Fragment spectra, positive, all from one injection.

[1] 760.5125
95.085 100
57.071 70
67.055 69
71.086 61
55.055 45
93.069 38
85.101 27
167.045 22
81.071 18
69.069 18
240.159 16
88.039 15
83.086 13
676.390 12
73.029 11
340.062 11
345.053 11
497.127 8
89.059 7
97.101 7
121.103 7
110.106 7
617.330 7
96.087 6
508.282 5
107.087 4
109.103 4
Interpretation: Likely the lipid PS 34:2 (C40H74NO10P, [M+H]+). (p = 0.82). Retention time: 6.8 min.
Peak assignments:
  m/z 55.055 C4H7+
  m/z 57.071 C4H9+
  m/z 67.055 C5H7+
  m/z 71.086 C5H11+
  m/z 73.029 C3H5O2+
  m/z 81.071 C6H9+
  m/z 83.086 C6H11+
  m/z 85.101 C6H13+
  m/z 88.039 C3H6NO2+
  m/z 93.069 C7H9+
  m/z 95.085 C7H11+
  m/z 97.101 C7H13+
  m/z 240.159 C13H22NO3+

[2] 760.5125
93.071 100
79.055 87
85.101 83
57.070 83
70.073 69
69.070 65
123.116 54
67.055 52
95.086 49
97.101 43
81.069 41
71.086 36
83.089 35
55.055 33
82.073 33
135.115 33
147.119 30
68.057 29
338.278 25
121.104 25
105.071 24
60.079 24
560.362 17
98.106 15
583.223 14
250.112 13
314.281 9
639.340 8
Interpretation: Ion formula probably C40H75NO10P+. Class: Glycerophospholipids. (p = 0.80). Retention time: 6.8 min.
Peak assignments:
  m/z 55.055 C4H7+
  m/z 57.070 C4H9+
  m/z 67.055 C5H7+
  m/z 69.070 C5H9+
  m/z 71.086 C5H11+
  m/z 79.055 C6H7+
  m/z 81.069 C6H9+
  m/z 85.101 C6H13+
  m/z 93.071 C7H9+
  m/z 95.086 C7H11+
  m/z 97.101 C7H13+
  m/z 123.116 C9H15+

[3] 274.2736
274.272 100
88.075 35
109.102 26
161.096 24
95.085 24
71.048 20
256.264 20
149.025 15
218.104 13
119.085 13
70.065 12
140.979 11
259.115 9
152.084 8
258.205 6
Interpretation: Precursor loses H2O to 256.264. By mass alone: 88.075 C4H10NO+, 70.065 C4H8N+. Possible markers: 70.065 (proline immonium). Retention time: 6.8 min.

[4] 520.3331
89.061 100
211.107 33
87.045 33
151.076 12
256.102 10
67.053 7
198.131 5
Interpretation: Ion formula probably C22H50NO12+. Retention time: 6.8 min.

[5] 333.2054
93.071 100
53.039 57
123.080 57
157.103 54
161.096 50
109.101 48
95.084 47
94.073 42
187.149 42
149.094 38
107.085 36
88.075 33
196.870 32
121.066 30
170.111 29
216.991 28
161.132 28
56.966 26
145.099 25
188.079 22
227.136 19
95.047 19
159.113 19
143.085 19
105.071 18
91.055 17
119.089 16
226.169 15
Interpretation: Ion formula probably C20H29O4+. Much of the strong signal is not assigned to this ion. Retention time: 6.8 min.

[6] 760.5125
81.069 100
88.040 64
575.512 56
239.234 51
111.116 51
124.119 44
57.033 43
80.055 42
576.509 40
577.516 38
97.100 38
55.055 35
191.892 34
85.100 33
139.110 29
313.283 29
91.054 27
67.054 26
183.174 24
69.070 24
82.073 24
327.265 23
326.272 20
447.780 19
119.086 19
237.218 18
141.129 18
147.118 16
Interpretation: Ion formula probably C40H75NO10P+. Retention time: 6.8 min.

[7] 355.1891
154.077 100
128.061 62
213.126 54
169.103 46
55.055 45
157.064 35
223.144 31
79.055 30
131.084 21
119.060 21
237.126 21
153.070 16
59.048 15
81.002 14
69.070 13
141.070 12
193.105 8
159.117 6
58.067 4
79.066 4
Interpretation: Ion formula probably C20H28NaO4+. This scan alone may not settle the call. (p = 0.64). Retention time: 6.7 min.
Peak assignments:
  m/z 59.048 C3H7O+
  m/z 69.070 C5H9+
  m/z 79.055 C6H7+
  m/z 141.070 C11H9+
  m/z 153.070 C12H9+
  m/z 154.077 C12H10+•
  m/z 157.064 C11H9O+
  m/z 159.117 C12H15+
  m/z 213.126 C13H18NaO+
  m/z 237.126 C15H18NaO+
Candidates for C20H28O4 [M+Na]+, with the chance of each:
  Carnosic acid, CC(C)c1cc2c(c(O)c1O)C1(C(=O)O)CCCC(C)(C)C1CC2 (0.16)
  none of these (0.84)

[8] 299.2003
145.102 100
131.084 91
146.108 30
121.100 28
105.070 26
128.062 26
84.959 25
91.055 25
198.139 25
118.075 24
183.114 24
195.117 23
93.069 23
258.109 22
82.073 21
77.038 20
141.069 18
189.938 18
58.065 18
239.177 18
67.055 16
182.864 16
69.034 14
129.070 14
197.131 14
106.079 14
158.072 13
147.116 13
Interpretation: Ion formula probably C20H27O2+. Retention time: 6.8 min.

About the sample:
Organism: Tolypocladium inflatum
Instrument: 6545 Q-TOF LC/MS
Preparation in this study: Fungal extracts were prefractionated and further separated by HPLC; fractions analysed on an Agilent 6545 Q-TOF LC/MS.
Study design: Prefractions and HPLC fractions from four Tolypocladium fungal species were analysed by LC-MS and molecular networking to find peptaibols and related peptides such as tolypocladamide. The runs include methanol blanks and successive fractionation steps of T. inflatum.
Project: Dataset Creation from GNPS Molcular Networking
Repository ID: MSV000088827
